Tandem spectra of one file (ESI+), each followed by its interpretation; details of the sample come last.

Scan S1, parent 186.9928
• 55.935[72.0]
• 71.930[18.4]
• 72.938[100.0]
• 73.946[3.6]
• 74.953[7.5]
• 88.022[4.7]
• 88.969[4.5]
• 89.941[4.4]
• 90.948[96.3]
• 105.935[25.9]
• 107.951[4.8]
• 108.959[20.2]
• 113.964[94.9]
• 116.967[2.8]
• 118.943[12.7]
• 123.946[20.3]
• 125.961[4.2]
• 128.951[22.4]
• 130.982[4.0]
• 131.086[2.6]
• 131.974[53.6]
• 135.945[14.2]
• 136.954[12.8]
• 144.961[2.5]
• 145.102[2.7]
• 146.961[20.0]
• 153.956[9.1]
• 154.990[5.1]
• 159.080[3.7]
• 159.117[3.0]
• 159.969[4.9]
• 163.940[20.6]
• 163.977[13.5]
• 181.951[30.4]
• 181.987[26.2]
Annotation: Likely inorganic or metal-containing ion. (p = 0.80). It comes off at 20 s.

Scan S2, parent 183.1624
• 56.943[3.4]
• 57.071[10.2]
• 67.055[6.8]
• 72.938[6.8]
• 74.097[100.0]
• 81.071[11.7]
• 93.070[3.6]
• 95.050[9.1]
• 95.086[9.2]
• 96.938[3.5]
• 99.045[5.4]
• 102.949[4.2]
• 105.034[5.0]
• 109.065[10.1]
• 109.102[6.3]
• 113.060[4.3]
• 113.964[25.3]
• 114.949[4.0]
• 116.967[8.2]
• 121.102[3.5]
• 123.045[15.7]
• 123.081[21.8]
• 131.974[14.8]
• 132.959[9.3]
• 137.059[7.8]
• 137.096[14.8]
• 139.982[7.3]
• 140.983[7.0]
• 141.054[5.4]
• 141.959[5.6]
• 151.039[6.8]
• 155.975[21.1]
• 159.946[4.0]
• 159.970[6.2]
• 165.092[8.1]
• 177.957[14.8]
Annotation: By mass alone: 109.102 C8H13+, 74.097 C4H12N+. It comes off at 21 s.

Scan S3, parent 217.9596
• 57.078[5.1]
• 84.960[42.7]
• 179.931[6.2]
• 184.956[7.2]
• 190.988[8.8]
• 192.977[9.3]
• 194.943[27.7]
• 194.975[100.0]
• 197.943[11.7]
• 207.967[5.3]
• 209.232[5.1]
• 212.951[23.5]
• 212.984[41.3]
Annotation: Likely inorganic or metal-containing ion. (p = 0.80). It comes off at 31 s.

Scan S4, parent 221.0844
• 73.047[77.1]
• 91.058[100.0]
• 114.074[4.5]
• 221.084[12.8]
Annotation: Likely metal adduct ion. (p = 0.97). It comes off at 14 s.

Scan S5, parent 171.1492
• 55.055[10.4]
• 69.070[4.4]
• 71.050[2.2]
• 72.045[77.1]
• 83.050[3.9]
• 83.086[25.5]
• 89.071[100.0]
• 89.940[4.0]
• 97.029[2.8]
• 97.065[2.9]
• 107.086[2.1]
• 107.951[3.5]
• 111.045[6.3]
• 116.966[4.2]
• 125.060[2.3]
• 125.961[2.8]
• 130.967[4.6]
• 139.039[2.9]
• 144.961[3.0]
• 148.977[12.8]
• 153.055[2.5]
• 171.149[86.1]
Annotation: C9H19N2O+; most likely C9H18N2O as [M+H]+. No structure assigned. (p = 0.88). It comes off at 21 s.
Annotated peaks: 171.149 = precursor; 89.071 = C3H9N2O+ (loss of C6H10); 83.086 = C6H11+ (loss of C3H8N2O); 72.045 = C3H6NO+ (loss of C6H13N); 69.070 = C5H9+; 55.055 = C4H7+
Ranked candidates for C9H18N2O [M+H]+: 3-Cyclohexyl-1,1-dimethylurea, CN(C)C(=O)NC1CCCCC1 (14%); other (86%)

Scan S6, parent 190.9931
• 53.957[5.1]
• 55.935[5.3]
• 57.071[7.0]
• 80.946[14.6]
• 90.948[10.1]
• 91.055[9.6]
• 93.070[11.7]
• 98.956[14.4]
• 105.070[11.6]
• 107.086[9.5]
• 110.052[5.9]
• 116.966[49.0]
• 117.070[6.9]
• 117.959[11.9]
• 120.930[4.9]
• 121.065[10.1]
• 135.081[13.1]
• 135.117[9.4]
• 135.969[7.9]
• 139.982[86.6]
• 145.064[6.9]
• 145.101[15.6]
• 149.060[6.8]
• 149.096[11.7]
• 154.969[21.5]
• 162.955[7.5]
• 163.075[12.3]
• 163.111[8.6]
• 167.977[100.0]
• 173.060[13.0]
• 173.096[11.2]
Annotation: Likely inorganic or metal-containing ion. (p = 0.80). It comes off at 21 s.

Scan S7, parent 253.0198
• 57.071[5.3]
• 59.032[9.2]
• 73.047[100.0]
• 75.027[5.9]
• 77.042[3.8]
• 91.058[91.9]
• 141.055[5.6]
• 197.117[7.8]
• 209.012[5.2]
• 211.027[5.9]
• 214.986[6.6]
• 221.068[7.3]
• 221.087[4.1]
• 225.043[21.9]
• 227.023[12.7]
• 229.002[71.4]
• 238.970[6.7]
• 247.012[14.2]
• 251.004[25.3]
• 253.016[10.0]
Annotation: Reads as iron adduct ion (FeC7H17O4S+). (p = 0.92). It comes off at 14 s.

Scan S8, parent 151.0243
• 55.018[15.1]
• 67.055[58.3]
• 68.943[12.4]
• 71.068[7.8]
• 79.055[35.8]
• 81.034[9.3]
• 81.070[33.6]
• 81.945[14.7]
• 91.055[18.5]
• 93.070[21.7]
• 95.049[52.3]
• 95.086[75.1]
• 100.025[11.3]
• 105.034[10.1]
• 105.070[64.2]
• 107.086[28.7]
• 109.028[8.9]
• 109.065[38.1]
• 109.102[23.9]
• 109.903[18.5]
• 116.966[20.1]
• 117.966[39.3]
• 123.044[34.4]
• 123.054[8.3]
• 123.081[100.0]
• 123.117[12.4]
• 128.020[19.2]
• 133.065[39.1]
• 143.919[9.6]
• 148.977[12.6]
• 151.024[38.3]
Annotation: By mass alone: 109.028 C6H5O2+, 81.034 C5H5O+. It comes off at 18 s.

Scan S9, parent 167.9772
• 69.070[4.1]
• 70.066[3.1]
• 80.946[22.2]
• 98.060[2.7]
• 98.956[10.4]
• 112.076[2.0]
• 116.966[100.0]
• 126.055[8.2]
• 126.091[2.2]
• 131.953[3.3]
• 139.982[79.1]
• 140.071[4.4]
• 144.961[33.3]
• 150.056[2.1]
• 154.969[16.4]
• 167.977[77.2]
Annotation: Likely inorganic or metal-containing ion. (p = 0.80). It comes off at 21 s.

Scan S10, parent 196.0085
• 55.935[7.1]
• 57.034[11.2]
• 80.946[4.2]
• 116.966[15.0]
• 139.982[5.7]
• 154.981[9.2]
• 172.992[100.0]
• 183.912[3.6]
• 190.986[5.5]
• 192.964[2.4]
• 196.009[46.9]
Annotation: Likely inorganic or metal-containing ion. (p = 0.80). It comes off at 20 s.

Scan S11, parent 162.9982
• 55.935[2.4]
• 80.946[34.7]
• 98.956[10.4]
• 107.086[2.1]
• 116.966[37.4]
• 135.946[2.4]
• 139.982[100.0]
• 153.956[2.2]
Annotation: Likely inorganic or metal-containing ion. (p = 0.80). It comes off at 20 s.

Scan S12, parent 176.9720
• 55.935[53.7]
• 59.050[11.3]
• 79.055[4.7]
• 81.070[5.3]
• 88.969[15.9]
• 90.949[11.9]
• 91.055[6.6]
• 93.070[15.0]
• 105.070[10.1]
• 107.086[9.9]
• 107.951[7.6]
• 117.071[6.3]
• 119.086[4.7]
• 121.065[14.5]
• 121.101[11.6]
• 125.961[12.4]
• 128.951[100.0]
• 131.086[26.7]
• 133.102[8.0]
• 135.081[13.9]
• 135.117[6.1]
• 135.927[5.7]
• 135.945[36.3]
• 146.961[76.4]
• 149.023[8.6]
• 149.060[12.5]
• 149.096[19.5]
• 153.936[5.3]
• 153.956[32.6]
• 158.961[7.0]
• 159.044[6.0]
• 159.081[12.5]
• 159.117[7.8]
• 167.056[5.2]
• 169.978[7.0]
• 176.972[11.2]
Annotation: Likely inorganic or metal-containing ion. (p = 0.80). It comes off at 22 s.

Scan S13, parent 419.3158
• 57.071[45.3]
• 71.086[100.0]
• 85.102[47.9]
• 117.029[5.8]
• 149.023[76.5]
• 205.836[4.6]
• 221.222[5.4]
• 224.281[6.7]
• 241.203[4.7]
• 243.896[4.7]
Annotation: C26H43O4+; most likely C26H42O4 as [M+H]+. No structure assigned. Likely class: Benzene and substituted derivatives. (p = 0.97). It comes off at 20 s.
Annotated peaks: 149.023 = C8H5O3+; 85.102 = C6H13+; 71.086 = C5H11+; 57.071 = C4H9+
Ranked candidates for C26H42O4 [M+H]+: Diisononyl phthalate, CC(C)CCCCCCOC(=O)c1ccccc1C(=O)OCCCCCCC(C)C (30%); Bis(3,5,5-trimethylhexyl) phthalate, CC(CCOC(=O)c1ccccc1C(=O)OCCC(C)CC(C)(C)C)CC(C)(C)C (5%); bis(2,4-dimethylheptyl) benzene-1,2-dicarboxylate, CCCC(C)CC(C)COC(=O)c1ccccc1C(=O)OCC(C)CC(C)CCC (3%); other (62%)

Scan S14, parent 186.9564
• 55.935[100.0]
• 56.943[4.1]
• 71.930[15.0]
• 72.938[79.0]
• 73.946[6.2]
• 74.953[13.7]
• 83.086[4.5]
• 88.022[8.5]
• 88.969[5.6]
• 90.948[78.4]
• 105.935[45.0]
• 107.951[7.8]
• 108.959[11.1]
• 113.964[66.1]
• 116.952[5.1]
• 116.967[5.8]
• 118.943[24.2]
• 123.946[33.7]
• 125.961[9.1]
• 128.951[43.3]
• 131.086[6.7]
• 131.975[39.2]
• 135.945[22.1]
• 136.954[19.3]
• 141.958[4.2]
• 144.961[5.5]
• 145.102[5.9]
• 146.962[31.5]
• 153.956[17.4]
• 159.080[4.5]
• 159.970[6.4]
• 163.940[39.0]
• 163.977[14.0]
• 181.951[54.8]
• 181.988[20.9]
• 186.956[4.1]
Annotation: Likely inorganic or metal-containing ion. (p = 0.80). It comes off at 29 s.

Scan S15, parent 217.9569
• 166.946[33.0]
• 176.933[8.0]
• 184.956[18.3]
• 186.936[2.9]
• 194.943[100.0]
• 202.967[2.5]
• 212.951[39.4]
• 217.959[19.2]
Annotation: Likely inorganic or metal-containing ion. (p = 0.80). It comes off at 20 s.

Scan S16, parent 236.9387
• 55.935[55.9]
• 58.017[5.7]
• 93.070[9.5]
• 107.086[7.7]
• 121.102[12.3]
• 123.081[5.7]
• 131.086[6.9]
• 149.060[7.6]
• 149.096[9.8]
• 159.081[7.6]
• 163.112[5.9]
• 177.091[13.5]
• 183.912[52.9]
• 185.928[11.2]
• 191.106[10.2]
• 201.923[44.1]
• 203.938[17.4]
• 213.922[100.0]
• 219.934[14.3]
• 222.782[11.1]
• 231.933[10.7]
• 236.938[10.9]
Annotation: Likely inorganic or metal-containing ion. (p = 0.80). It comes off at 21 s.

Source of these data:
Source given for the study: environmental samples
Acquired on: Q Exactive HF
Preparation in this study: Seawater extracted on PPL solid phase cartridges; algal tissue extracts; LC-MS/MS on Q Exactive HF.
Material: seawater dissolved organic matter
Setting: kelp forest site 1
Water position: Benthos
Extract: PPL solid phase extraction
Study: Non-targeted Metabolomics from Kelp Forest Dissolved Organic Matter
